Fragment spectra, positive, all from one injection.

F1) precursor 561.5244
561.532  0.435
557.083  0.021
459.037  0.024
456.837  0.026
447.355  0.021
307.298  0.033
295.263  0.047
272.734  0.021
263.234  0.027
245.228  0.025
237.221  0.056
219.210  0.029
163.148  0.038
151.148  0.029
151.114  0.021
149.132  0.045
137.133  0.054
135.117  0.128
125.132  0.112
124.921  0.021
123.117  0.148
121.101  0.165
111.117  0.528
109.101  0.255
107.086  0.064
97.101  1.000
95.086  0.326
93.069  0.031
Formula candidates: C37H69O3+ (score 0.85, explains 92%). If C37H69O3+: main product ions: 123.117 C9H15+, 121.101 C9H13+, 111.117 C8H15+, 109.101 C8H13+, 97.101 C7H13+, 95.086 C7H11+. RT = 70.5 min

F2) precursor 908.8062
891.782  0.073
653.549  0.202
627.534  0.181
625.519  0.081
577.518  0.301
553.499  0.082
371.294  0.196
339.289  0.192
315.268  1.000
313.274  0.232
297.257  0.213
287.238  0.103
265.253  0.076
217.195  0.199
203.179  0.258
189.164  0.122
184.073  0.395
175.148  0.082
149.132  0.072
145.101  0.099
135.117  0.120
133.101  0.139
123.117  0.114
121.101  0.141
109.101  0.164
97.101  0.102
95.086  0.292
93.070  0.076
Low-mass fragments fit 145.101 C11H13+, 135.117 C10H15+, 133.101 C10H13+, 123.117 C9H15+, 121.101 C9H13+, 109.101 C8H13+, 97.101 C7H13+, 95.086 C7H11+. RT = 70.5 min

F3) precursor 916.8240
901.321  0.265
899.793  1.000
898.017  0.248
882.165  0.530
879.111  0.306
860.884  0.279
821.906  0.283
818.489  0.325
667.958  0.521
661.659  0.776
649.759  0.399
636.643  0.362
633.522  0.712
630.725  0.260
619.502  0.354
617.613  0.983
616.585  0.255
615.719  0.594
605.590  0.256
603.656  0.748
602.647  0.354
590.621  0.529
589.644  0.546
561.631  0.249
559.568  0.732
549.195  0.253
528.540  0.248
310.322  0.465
The ion is C58H108NO6+. The selected precursor is its M+2 isotope peak. RT = 70.5 min

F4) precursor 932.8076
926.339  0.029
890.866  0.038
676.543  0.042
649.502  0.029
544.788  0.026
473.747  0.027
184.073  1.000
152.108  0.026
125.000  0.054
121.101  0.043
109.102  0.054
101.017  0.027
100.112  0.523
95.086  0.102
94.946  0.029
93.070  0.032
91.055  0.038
Low-mass fragments fit 109.102 C8H13+, 100.112 C6H14N+, 95.086 C7H11+. RT = 70.6 min

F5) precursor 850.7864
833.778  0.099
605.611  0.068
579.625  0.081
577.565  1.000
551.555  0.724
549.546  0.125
Ion formula probably C53H104NO6+. This scan alone may not settle the call. RT = 70.8 min

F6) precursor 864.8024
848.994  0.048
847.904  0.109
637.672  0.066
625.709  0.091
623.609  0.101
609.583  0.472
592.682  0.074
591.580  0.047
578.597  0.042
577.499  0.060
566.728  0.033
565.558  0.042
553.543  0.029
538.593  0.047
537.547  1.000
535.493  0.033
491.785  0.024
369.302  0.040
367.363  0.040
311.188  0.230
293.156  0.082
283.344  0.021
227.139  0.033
Fragments: 609.583 C39H77O4+, 565.558 C37H73O3+, 538.593 C36H76NO+. Ion formula probably C54H106NO6+. Confidence 0.79. RT = 70.9 min

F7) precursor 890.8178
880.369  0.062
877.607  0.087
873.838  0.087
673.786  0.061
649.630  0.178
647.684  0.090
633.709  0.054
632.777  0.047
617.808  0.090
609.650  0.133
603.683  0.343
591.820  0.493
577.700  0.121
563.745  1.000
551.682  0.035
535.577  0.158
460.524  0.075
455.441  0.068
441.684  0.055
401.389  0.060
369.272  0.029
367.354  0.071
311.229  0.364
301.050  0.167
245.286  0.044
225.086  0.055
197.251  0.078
Ion formula probably C56H108NO6+. RT = 70.9 min

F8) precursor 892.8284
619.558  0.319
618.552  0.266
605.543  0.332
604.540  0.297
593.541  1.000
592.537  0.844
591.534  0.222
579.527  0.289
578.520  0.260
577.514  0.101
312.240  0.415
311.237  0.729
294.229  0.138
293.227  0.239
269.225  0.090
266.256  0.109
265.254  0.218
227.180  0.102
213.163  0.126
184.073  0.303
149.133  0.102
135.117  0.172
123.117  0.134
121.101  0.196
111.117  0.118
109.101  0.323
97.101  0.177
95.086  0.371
Low-mass fragments fit 149.133 C11H17+, 135.117 C10H15+, 123.117 C9H15+, 121.101 C9H13+, 111.117 C8H15+, 109.101 C8H13+, 97.101 C7H13+, 95.086 C7H11+. RT = 71.0 min

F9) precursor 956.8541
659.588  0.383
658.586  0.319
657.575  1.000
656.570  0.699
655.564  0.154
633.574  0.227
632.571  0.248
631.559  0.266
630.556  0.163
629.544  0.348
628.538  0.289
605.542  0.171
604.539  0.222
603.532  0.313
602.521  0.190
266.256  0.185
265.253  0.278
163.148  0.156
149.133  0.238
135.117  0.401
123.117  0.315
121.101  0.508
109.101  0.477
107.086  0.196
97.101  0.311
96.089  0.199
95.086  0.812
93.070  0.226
Ion formula probably C61H112NO6+. The selected precursor is its M+2 isotope peak. RT = 71.0 min

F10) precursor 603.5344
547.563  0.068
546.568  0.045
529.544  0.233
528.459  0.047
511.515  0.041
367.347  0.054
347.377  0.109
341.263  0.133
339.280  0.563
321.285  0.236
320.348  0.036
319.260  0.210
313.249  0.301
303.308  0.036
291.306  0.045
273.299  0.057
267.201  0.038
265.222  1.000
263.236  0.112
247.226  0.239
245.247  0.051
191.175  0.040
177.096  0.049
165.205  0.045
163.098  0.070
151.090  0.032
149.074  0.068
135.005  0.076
The ion is C39H71O4+. This scan alone may not settle the call. RT = 71.0 min

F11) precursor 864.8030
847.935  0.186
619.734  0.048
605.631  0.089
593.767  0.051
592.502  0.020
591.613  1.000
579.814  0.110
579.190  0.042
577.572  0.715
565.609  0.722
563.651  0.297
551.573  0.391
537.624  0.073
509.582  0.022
The ion is C54H106NO6+. This scan alone may not settle the call. RT = 71.0 min

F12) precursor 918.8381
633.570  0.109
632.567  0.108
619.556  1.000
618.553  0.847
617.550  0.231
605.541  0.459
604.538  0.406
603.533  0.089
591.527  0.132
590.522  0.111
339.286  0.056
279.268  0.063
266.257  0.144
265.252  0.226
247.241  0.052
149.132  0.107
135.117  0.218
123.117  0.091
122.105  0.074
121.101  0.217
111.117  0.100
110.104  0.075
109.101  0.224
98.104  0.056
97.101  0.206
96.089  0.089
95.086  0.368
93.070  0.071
The ion is C58H110NO6+. The selected precursor is its M+2 isotope peak. Confidence 0.94. RT = 71.0 min

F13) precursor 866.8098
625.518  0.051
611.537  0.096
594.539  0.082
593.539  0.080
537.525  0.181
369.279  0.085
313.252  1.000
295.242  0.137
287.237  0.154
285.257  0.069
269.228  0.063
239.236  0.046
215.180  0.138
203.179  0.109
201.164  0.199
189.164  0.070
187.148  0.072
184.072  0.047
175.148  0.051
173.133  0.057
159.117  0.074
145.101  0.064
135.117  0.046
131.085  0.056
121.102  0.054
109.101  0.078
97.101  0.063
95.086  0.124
Ion formula probably C54H106NO6+. RT = 71.1 min

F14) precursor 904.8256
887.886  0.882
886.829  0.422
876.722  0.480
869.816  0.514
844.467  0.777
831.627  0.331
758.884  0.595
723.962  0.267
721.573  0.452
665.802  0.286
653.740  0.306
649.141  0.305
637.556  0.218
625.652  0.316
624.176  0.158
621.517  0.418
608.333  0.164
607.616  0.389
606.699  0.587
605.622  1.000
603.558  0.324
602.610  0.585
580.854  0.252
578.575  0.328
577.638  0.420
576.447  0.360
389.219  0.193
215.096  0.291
Ion formula probably C57H108NO6+. The selected precursor is its M+2 isotope peak. RT = 71.2 min

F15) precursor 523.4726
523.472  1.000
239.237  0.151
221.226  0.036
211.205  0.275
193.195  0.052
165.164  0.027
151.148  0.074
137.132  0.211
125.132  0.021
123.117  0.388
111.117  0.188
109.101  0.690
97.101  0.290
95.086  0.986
Fragments: 123.117 C9H15+, 109.101 C8H13+, 97.101 C7H13+, 95.086 C7H11+. Ion formula probably C33H63O4+. RT = 71.2 min

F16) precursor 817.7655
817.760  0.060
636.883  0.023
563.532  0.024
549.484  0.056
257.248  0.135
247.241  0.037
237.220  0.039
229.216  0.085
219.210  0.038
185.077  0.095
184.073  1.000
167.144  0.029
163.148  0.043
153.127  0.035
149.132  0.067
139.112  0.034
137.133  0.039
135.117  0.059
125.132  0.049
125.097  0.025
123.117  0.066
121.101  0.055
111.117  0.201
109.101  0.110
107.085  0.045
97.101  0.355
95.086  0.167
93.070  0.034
Low-mass fragments fit 149.132 C11H17+, 135.117 C10H15+, 123.117 C9H15+, 121.101 C9H13+, 111.117 C8H15+, 109.101 C8H13+, 97.101 C7H13+, 95.086 C7H11+. RT = 71.2 min

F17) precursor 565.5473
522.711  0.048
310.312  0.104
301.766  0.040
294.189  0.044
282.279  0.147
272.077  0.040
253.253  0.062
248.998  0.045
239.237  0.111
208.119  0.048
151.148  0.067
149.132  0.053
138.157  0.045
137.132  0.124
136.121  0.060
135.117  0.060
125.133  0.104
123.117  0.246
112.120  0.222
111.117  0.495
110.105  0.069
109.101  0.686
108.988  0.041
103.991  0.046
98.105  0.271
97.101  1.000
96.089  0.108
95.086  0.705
Low-mass fragments fit 151.148 C11H19+, 137.132 C10H17+, 125.133 C9H17+, 123.117 C9H15+, 111.117 C8H15+, 109.101 C8H13+, 97.101 C7H13+, 95.086 C7H11+. RT = 71.2 min

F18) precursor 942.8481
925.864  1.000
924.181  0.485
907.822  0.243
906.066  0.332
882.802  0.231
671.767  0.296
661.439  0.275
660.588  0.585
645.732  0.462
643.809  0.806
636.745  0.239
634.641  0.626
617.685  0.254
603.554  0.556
Ion formula probably C60H112NO6+. RT = 71.2 min

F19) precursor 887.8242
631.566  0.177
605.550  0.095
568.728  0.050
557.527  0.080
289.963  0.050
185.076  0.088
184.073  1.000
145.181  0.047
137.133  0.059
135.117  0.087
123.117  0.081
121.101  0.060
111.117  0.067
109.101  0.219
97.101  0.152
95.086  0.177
Low-mass fragments fit 137.133 C10H17+, 135.117 C10H15+, 123.117 C9H15+, 121.101 C9H13+, 111.117 C8H15+, 109.101 C8H13+, 97.101 C7H13+, 95.086 C7H11+. RT = 71.3 min

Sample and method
Species: Homo sapiens
Mass spectrometer: LTQ Orbitrap Velos
Study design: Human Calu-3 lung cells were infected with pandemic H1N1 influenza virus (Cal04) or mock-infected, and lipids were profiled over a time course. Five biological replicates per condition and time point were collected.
This injection: extract: MPLEx chloroform/methanol, organic phase (lipids); treatment: mock infection; method: lipidomics LC-MS/MS, positive mode, C18 column, LTQ Orbitrap Velos; strain: Calu-3; material: cultured lung cells, lipid extract; time: 12 h
Dataset: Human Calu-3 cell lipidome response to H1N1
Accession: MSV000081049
